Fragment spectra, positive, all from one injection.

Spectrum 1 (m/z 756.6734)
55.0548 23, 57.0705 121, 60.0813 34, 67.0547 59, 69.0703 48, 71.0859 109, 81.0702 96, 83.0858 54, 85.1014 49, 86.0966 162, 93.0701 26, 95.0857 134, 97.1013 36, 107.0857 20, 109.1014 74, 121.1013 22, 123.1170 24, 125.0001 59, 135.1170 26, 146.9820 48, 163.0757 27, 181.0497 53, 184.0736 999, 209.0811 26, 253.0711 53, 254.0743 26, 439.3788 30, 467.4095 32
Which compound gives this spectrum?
By mass alone: 95.0857 C7H11+, 86.0966 C5H12N+, 57.0705 C4H9+. RT = 488 s

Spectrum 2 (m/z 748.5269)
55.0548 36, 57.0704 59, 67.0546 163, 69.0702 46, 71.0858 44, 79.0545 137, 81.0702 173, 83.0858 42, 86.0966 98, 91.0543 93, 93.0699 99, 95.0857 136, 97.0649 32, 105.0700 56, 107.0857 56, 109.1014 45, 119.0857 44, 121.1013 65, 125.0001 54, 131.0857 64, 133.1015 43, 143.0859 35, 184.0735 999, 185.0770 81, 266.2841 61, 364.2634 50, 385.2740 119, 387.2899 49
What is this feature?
Tentative composition C43H75NO7P+. Likely class: Glycerophospholipids. RT = 495 s

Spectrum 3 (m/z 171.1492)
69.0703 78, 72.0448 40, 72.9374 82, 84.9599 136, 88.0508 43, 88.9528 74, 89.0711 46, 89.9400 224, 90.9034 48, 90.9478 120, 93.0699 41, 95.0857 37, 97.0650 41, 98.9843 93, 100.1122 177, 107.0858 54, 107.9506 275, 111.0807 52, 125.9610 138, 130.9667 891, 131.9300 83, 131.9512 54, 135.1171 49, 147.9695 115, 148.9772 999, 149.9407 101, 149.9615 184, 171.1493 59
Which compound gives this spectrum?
Tentative composition C9H19N2O+. Some main peaks are unassigned, so the spectrum may be mixed. RT = 599 s

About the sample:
MS platform: Q Exactive
Study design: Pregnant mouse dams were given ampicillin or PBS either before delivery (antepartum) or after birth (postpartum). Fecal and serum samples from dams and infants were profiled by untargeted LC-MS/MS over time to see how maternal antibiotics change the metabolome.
Method: C18 positive mode DDA Q Exactive
Run type: blank
Study: Maternal Infant Mouse Antibiotics
MassIVE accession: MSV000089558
